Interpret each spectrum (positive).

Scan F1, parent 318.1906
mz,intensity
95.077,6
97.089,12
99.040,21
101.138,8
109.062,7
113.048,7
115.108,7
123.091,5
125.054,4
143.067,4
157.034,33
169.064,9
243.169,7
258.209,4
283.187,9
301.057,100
Composition C15H28NO6+; not identified further. A better scan would help confirm this. Much of the strong signal is not assigned to this ion. Elutes at 869 s.

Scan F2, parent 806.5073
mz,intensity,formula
241.189,6,C11H26N2NaO2+
370.222,45,C19H32NO6+
588.426,100,C35H58NO6+
C48H69N3NaO6+; most likely C48H69N3O6 as [M+Na]+. No structure assigned. A better scan would help confirm this. Elutes at 873 s.
Candidates for C48H69N3O6 [M+Na]+, with the chance of each: Irganox 3114, CC(C)(C)c1cc(Cn2c(=O)n(Cc3cc(C(C)(C)C)c(O)c(C(C)(C)C)c3)c(=O)n(Cc3cc(C(C)(C)C)c(O)c(C(C)(C)C)c3)c2=O)cc(C(C)(C)C)c1O 0.30 | other 0.70

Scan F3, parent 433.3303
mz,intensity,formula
98.984,10,
149.023,100,C8H5O3+
C27H45O4+; most likely C27H44O4 as [M+H]+. No structure assigned. A better scan would help confirm this. Elutes at 877 s.

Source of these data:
MS platform: LTQ Velos ETD
Method: LC-MS/MS lipidomics positive mode
Run type: pooled QC
Data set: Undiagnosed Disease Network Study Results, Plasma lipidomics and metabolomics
